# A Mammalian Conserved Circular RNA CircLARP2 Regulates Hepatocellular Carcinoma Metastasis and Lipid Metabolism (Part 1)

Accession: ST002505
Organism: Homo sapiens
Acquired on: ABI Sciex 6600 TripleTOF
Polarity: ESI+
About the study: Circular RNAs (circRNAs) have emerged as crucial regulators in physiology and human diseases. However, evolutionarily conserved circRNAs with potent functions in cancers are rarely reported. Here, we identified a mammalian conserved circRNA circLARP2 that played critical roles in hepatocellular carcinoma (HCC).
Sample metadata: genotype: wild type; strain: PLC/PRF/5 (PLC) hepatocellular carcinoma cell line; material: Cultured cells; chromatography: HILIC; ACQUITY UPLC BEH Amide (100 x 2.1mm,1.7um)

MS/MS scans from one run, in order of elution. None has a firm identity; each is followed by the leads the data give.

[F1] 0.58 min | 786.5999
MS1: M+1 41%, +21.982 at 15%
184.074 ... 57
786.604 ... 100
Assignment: The ion is C44H85NO8P+. Class: Glycerophospholipids.

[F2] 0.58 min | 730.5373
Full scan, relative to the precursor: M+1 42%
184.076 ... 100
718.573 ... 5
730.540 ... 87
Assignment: Best ion formula, uncertain: C40H77NO8P+. Class: Glycerophospholipids.
Peaks: 730.540: precursor | 184.076: C12H10NO+

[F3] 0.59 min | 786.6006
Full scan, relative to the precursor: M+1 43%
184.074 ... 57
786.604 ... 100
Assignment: The ion is C44H85NO8P+. Class: Glycerophospholipids. This scan alone may not settle the call.

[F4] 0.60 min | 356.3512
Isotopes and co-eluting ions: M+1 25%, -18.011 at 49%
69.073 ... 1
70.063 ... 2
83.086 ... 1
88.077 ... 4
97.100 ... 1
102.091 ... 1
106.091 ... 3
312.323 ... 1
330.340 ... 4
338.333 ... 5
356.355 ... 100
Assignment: Small ions: 97.100 C7H13+, 83.086 C6H11+. Formula: undetermined. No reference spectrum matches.

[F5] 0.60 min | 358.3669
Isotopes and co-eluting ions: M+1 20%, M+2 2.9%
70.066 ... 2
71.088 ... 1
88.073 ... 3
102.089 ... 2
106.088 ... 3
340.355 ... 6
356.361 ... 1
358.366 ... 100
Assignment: Best ion formula, uncertain: C22H48NO2+. This scan alone may not settle the call.

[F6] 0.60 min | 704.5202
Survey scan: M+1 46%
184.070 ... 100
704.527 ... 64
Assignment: The ion is C38H75NO8P+. This scan alone may not settle the call.

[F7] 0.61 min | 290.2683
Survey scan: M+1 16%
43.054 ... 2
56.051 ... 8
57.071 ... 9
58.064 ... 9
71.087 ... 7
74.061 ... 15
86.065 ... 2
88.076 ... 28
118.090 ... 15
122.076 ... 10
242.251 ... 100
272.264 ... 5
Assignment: The ion is C16H36NO3+. This scan alone may not settle the call. Much of the strong signal is not assigned to this ion.

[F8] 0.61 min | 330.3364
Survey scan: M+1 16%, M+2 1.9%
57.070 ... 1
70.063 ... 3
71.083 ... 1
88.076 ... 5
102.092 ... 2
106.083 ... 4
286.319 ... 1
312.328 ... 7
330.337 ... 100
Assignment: Best ion formula, uncertain: C20H44NO2+. This spectrum alone may not be enough to confirm it.

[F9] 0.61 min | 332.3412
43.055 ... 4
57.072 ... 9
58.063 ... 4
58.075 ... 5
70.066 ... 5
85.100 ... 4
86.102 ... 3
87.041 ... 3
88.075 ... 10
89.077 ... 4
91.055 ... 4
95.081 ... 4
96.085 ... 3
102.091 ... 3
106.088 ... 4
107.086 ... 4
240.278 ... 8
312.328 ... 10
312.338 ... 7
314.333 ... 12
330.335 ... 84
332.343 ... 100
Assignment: Small ions: 88.075 C4H10NO+, 70.066 C4H8N+. Formula: undetermined. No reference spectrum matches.

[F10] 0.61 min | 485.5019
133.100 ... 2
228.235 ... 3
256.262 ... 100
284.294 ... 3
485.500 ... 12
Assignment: Ranked ion formulas (unconfirmed): C30H65N2O2+ (80% of fragment height). If right, neutral C30H64N2O2, [M+H]+. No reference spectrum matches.

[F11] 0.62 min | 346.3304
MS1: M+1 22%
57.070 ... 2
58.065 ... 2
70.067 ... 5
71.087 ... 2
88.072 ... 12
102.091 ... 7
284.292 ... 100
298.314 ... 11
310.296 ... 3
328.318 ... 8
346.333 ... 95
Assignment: [M+H]+ of C20H43NO3; a weak lead is 2-[2-(2-hydroxyethoxy)ethyl-tetradecylamino]ethanol, CCCCCCCCCCCCCCN(CCO)CCOCCO or something close to it. Class: Organonitrogen compounds.
Structure candidates for C20H43NO3 [M+H]+, most likely first: 2-[2-(2-hydroxyethoxy)ethyl-tetradecylamino]ethanol, CCCCCCCCCCCCCCN(CCO)CCOCCO: 45% | something else: 55%
Peaks: 346.333: precursor | 328.318: C20H42NO2+ (H2O lost) | 284.292: C18H38NO+ (C2H6O2 lost) | 102.091: C5H12NO+

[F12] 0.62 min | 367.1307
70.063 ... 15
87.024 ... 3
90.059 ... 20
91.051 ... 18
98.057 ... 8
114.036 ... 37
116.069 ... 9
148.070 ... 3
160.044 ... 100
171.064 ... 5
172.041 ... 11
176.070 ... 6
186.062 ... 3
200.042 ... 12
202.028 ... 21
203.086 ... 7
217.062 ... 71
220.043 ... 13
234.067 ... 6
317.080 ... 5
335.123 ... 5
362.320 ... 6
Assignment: [M+H]+ of C17H22N2O5S; a weak lead is COC(=O)C(NC(=O)Cc1ccccc1)C1NC(C(=O)O)C(C)(C)S1 or something close to it.
Structure candidates for C17H22N2O5S [M+H]+, most likely first: COC(=O)C(NC(=O)Cc1ccccc1)C1NC(C(=O)O)C(C)(C)S1: 34% | something else: 66%
Peaks: 220.043: C11H10NO2S+ | 176.070: C10H10NO2+ | 172.041: C7H10NO2S+ | 171.064: C8H11O4+ | 160.044: C6H10NO2S+ | 116.069: C5H10NO2+ | 114.036: C5H8NS+ | 91.051: C2H7N2O2+

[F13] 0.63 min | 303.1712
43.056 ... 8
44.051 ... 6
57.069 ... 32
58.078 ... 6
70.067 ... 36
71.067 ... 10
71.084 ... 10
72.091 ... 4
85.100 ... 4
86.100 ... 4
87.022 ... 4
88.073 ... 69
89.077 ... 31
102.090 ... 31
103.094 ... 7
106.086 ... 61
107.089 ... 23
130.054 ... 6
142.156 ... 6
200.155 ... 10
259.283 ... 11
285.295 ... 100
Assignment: Small ions: 106.086 C4H12NO2+, 71.084 C5H11+, 57.069 C4H9+. Formula: undetermined. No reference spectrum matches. The spectrum may be mixed.

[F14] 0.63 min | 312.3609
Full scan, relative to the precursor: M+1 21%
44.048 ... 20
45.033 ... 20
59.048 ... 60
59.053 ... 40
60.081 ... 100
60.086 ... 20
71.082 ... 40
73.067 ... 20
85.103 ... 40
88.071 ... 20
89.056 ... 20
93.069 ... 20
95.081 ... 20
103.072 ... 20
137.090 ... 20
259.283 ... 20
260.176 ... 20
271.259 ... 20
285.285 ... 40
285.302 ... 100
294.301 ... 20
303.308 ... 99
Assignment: Small ions: 60.081 C3H10N+, 59.048 C3H7O+, 45.033 C2H5O+, 44.048 C2H6N+. Formula: undetermined. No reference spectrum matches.

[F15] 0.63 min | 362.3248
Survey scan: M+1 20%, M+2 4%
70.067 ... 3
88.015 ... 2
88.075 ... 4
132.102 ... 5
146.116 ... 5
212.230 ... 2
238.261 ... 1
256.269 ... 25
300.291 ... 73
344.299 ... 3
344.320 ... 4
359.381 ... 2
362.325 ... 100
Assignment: Ion C20H44NO4+, likely [M+H]+ of C20H43NO4; structure open. Class: Organonitrogen compounds. This scan alone may not settle the call.
Structure candidates for C20H43NO4 [M+H]+, most likely first: CCCCCCCCCCCCN(CCOCCO)CCOCCO: 32% | something else: 68%
Peaks: 362.325: precursor | 300.291: C18H38NO2+ (C2H6O2 lost) | 132.102: C6H14NO2+ | 88.075: C4H10NO+

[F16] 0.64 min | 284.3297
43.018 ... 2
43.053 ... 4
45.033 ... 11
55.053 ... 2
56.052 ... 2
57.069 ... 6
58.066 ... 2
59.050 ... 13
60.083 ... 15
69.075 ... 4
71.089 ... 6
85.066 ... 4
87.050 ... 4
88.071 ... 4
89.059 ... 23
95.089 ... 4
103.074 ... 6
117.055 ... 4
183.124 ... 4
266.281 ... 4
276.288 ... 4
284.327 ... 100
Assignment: Small ions: 59.050 C3H7O+, 57.069 C4H9+, 55.053 C4H7+, 45.033 C2H5O+, 43.018 C2H3O+. Formula: undetermined. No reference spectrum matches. The spectrum may be mixed.

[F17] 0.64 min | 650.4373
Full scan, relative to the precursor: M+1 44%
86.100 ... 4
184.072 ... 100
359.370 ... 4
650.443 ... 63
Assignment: Ion C33H65NO9P+, likely [M+H]+ of C33H64NO9P; structure open. Class: Glycerophospholipids.
Peaks: 650.443: precursor | 184.072: C5H15NO4P+

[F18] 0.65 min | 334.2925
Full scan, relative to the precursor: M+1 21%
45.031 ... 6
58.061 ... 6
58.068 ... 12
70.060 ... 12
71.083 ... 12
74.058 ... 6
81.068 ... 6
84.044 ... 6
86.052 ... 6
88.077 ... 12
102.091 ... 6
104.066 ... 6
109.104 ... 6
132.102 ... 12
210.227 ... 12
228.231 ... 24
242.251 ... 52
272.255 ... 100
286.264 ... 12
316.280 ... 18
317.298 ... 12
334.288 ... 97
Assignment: Mass differences fit H2O to 316.280. Small ions: 84.044 C4H6NO+. Formula: undetermined. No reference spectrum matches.

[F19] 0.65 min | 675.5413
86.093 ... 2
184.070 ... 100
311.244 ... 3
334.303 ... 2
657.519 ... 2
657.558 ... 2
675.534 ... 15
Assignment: Best ion formula, uncertain: C37H76N2O6P+. This scan alone may not settle the call.

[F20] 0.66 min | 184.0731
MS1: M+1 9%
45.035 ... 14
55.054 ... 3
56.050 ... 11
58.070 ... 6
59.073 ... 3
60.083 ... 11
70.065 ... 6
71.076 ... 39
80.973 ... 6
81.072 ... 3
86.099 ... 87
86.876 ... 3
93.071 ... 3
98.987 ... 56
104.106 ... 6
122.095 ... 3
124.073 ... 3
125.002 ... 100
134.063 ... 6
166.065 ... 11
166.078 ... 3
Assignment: The ion is C5H15NO4P+. This scan alone may not settle the call. Much of the strong signal is not assigned to this ion.

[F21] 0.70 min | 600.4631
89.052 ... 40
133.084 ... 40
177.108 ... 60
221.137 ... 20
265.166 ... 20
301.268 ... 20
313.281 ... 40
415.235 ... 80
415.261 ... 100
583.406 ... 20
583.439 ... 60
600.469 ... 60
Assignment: Best ion formula, uncertain: C30H66NO10+. This scan alone may not settle the call. Much of the strong signal is not assigned to this ion.

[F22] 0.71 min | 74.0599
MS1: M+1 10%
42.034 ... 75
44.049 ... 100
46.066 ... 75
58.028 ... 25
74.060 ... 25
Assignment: Ion C3H8NO+, likely [M+H]+ of C3H7NO; structure open.
Structure candidates for C3H7NO [M+H]+, most likely first: Dimethylformamide, CN(C)C=O: 36% | N-Methylacetamide, CNC(C)=O: 5% | Propanamide, CCC(N)=O: 4% | something else: 55%
Peaks: 74.060: precursor | 58.028: C2H4NO+ (CH4 lost) | 46.066: C2H8N+ (CO lost) | 44.049: C2H6N+ (CH2O lost) | 42.034: C2H4N+ (CH4O lost)
